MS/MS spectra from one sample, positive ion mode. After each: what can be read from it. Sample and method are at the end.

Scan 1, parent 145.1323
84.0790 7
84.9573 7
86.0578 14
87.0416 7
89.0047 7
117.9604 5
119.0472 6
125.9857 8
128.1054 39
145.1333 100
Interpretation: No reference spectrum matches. Formula: undetermined. Mass differences fit NH3 to 128.1054, C3H9N to 86.0578. tR 27 s.

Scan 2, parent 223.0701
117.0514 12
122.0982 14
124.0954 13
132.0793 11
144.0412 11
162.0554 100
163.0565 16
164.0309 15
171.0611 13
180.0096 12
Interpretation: Best ion formula, uncertain: C10H11N2O4+. A better scan would help confirm this. tR 65 s.

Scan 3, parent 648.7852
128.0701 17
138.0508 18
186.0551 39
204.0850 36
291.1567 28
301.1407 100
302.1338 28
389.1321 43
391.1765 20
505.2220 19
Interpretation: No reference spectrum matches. Formula: undetermined. tR 91 s.

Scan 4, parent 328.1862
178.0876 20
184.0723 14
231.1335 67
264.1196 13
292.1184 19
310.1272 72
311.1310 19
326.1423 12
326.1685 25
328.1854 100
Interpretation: Best ion formula, uncertain: C15H26N3O5+. Another ion of the same compound would help confirm this. tR 97 s.

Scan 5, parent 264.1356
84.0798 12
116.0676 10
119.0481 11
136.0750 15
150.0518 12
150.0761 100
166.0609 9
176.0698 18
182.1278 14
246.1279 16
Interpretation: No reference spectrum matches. Ranked ion formulas (unconfirmed): C11H23NO4P+ (score 0.13, explains 37%). Low-mass fragments fit 84.0798 C5H10N+. tR 102 s.

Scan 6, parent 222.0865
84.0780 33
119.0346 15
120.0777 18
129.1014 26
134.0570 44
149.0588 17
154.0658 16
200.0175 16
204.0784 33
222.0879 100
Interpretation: Best ion formula, uncertain: C10H12N3O3+. This spectrum alone may not be enough to confirm it. tR 112 s.

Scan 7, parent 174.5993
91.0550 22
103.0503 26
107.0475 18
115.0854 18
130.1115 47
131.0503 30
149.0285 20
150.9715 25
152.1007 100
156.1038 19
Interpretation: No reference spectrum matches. Formula: undetermined. tR 128 s.

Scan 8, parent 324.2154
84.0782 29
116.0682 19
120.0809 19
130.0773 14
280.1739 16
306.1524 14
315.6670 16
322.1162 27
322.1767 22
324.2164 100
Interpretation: Best ion formula, uncertain: C18H30NO4+. A better scan would help confirm this. tR 139 s.

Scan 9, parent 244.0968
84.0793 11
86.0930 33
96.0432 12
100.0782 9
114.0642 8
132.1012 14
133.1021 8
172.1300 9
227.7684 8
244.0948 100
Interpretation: Best ion formula, uncertain: C14H14NO3+. A better scan would help confirm this. tR 146 s.

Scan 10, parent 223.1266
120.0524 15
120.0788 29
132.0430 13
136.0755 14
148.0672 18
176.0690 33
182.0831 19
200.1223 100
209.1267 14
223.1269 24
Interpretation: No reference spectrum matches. Formula: undetermined. tR 146 s.

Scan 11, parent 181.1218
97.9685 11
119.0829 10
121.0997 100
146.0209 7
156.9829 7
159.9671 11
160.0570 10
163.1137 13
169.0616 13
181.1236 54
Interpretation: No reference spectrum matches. Formula: undetermined. Mass differences fit C2H4O2 to 121.0997. tR 164 s.

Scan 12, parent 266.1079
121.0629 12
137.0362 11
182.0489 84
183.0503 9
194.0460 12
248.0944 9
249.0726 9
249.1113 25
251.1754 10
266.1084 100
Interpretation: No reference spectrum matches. Formula: undetermined. tR 182 s.

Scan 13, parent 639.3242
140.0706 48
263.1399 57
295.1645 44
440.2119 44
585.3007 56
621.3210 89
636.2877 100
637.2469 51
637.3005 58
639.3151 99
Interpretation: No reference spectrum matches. Formula: undetermined. Low-mass fragments fit 140.0706 C7H10NO2+. tR 187 s.

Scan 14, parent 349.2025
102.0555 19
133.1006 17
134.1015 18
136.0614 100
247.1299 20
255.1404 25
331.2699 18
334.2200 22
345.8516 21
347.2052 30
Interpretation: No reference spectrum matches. Formula: undetermined. Low-mass fragments fit 136.0614 C5H6N5+, 133.1006 C10H13+, 102.0555 C4H8NO2+. Often a marker: 136.0614 (protonated adenine); isomers are possible. tR 203 s.

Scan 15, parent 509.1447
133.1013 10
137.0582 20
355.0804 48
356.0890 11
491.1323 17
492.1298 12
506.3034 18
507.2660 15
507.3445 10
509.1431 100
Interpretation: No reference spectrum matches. Formula: undetermined. Mass differences fit H2O to 491.1323. Low-mass fragments fit 133.1013 C10H13+. tR 262 s.

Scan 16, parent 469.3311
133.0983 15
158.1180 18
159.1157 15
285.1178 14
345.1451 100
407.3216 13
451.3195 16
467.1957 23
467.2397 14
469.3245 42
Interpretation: Best ion formula, uncertain: C30H45O4+. Some main peaks are unassigned, so the spectrum may be mixed. tR 266 s.

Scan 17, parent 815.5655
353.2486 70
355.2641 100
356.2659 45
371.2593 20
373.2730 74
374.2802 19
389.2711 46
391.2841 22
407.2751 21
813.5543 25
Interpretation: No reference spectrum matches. Formula: undetermined. tR 316 s.

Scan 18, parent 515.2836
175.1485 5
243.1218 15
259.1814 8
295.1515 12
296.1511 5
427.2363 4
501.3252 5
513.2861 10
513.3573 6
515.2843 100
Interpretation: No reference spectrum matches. Formula: undetermined. tR 320 s.

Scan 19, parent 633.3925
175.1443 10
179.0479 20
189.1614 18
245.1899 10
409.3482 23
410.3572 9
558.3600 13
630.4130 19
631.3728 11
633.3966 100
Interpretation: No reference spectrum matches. Formula: undetermined. Mass differences fit C2H5NO2 to 558.3600. tR 364 s.

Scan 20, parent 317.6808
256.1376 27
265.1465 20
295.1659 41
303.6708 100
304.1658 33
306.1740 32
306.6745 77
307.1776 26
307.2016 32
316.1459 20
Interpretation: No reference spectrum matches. Formula: undetermined. tR 368 s.

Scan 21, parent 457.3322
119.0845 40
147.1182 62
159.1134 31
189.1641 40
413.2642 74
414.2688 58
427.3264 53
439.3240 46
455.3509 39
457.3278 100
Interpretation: Best ion formula, uncertain: C29H45O4+. Some main peaks are unassigned, so the spectrum may be mixed. tR 383 s.

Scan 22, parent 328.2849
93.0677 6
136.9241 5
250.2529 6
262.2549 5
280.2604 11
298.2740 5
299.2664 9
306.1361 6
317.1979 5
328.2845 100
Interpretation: Best ion formula, uncertain: C19H38NO3+. tR 404 s.

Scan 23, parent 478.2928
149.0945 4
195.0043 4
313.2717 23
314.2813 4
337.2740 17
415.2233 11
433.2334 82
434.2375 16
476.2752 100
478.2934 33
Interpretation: Best ion formula, uncertain: C23H45NO7P+. Class: Glycerophospholipids. May be an in-source fragment. Estimated probability 0.73. tR 451 s.
Fragment ions: 478.2934 C23H45NO7P+ precursor | 433.2334 C21H38O7P+ loss of C2H7N | 415.2233 C21H36O6P+ loss of C2H9NO | 337.2740 C21H37O3+ | 313.2717 C19H37O3+ | 195.0043 C5H8O6P+

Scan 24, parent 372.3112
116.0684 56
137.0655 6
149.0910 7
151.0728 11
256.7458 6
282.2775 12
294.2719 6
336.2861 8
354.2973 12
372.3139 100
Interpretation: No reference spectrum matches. Formula: undetermined. Low-mass fragments fit 149.0910 C5H13N2O3+. tR 475 s.

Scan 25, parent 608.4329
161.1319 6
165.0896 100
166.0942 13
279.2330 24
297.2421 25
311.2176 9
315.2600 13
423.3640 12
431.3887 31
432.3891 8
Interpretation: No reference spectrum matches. Formula: undetermined. Low-mass fragments fit 161.1319 C12H17+. tR 565 s.

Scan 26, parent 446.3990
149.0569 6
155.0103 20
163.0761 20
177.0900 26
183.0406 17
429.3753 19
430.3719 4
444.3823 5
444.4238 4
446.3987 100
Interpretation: Composition C29H52NO2+; not identified further. tR 602 s.

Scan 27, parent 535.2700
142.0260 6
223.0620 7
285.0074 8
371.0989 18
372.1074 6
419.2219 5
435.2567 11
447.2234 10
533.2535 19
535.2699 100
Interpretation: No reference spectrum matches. Formula: undetermined. tR 634 s.

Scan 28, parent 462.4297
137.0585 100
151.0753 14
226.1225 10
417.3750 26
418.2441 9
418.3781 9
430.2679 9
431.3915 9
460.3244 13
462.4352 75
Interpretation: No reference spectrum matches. Ranked ion formulas (unconfirmed): C30H56NO2+ (score 0.28, explains 34%). tR 663 s.

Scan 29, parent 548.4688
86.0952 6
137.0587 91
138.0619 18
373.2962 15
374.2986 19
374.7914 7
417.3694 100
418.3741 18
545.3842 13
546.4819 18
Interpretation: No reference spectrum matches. Ranked ion formulas (unconfirmed): C34H62NO4+ (score 0.41, explains 42%). tR 677 s.

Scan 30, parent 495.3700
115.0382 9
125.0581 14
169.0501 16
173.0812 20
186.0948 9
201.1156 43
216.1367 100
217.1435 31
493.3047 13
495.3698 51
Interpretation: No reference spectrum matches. Formula: undetermined. Low-mass fragments fit 115.0382 C5H7O3+. tR 739 s.

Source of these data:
Species: Mus musculus
Mass spectrometer: maXis
Preparation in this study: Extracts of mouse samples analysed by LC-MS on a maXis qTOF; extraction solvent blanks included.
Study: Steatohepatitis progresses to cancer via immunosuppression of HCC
Keywords: HCC, NAFLD, NASH
Accession: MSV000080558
